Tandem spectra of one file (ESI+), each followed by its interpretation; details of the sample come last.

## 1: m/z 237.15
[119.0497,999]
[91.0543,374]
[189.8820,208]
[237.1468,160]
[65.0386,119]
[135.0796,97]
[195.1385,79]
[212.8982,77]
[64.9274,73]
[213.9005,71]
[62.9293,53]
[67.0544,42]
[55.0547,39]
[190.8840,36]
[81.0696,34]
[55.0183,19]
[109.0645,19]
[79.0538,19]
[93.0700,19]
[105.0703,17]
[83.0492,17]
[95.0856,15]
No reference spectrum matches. Formula: undetermined. Small ions: 91.0543 C7H7+, 65.0386 C5H5+. Possible markers: 91.0543 (benzyl or tropylium). Retention time: 235 s.

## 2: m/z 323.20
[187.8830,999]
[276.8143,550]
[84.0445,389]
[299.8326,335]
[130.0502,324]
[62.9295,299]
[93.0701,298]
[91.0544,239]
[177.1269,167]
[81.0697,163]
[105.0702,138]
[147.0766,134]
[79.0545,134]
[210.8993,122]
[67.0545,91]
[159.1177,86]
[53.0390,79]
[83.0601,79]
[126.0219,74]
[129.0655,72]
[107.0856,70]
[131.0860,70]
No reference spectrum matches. Formula: undetermined. Small ions: 147.0766 C5H11N2O3+, 131.0860 C10H11+, 107.0856 C8H11+, 105.0702 C8H9+, 93.0701 C7H9+, 91.0544 C7H7+, 84.0445 C4H6NO+, 83.0601 C4H7N2+, 81.0697 C6H9+, 79.0545 C6H7+, 67.0545 C5H7+, 53.0390 C4H5+. Possible markers: 91.0544 (benzyl or tropylium), 84.0445 (glutamate or glutamine fragment). Retention time: 228 s.

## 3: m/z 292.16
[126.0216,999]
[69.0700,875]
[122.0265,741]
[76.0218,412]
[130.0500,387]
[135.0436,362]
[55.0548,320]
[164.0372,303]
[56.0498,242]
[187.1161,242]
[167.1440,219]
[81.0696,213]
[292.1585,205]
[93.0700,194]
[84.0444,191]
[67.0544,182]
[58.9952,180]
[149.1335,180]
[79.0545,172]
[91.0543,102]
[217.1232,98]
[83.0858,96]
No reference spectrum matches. Formula: undetermined. Small ions: 91.0543 C7H7+, 84.0444 C4H6NO+, 83.0858 C6H11+, 81.0696 C6H9+, 79.0545 C6H7+, 69.0700 C5H9+, 67.0544 C5H7+, 56.0498 C3H6N+, 55.0548 C4H7+. Possible markers: 84.0444 (glutamate or glutamine fragment). Retention time: 234 s.

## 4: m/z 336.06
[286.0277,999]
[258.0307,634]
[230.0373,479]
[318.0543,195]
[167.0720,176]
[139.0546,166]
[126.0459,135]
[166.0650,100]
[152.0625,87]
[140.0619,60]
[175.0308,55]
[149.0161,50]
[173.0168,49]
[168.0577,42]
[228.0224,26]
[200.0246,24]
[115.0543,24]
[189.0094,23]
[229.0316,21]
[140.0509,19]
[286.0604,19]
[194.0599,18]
Likely calcium adduct ion: CaC17H16N2OS+. Retention time: 233 s.

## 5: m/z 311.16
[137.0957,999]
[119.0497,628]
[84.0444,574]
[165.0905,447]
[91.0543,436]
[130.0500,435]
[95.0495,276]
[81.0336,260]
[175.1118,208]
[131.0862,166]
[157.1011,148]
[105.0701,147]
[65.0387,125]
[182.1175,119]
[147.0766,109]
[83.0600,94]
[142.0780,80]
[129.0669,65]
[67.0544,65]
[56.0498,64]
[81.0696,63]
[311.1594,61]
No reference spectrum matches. Formula: undetermined. Small ions: 157.1011 C12H13+, 147.0766 C5H11N2O3+, 137.0957 C9H13O+, 130.0500 C5H8NO3+, 105.0701 C8H9+, 95.0495 C6H7O+, 91.0543 C7H7+, 84.0444 C4H6NO+, 83.0600 C4H7N2+, 81.0696 C6H9+, 81.0336 C5H5O+, 67.0544 C5H7+, 65.0387 C5H5+, 56.0498 C3H6N+. Possible markers: 91.0543 (benzyl or tropylium), 84.0444 (glutamate or glutamine fragment). Retention time: 235 s.

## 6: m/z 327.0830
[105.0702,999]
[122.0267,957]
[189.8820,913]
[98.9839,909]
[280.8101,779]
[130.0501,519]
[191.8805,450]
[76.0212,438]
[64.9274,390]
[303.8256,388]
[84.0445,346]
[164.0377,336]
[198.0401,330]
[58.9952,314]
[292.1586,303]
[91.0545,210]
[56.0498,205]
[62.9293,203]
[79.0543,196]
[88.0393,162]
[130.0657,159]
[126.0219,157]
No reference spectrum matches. Formula: undetermined. Small ions: 130.0501 C5H8NO3+, 105.0702 C8H9+, 91.0545 C7H7+, 88.0393 C3H6NO2+, 84.0445 C4H6NO+, 79.0543 C6H7+, 56.0498 C3H6N+. Possible markers: 91.0545 (benzyl or tropylium), 84.0445 (glutamate or glutamine fragment). Retention time: 234 s.

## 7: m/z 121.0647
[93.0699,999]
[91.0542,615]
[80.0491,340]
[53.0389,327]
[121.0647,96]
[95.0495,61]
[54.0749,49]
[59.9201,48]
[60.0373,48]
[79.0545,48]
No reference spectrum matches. Formula: undetermined. Small ions: 95.0495 C6H7O+, 93.0699 C7H9+, 91.0542 C7H7+, 80.0491 C5H6N+, 53.0389 C4H5+. Possible markers: 91.0542 (benzyl or tropylium). Retention time: 231 s.

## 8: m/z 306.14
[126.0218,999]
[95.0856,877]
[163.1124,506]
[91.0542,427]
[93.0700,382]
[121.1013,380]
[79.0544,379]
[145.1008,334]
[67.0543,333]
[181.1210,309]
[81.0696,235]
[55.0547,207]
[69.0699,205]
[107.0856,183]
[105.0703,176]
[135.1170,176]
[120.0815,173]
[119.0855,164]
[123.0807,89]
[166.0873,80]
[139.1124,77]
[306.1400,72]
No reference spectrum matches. Formula: undetermined. Small ions: 105.0703 C8H9+, 95.0856 C7H11+, 93.0700 C7H9+, 91.0542 C7H7+, 81.0696 C6H9+, 79.0544 C6H7+, 69.0699 C5H9+, 67.0543 C5H7+, 55.0547 C4H7+. Possible markers: 91.0542 (benzyl or tropylium). Retention time: 231 s.

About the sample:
Source: Homo sapiens
Mass spectrometer: Q Exactive
Study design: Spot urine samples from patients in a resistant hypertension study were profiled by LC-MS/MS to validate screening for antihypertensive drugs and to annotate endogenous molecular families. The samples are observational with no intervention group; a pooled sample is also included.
Sample: clinical group: resistant hypertension patients; material: urine; extract: chloroform/methanol/water (1:3:1); method: pHILIC, Q Exactive, positive mode MS/MS; smoking: Smoker
Data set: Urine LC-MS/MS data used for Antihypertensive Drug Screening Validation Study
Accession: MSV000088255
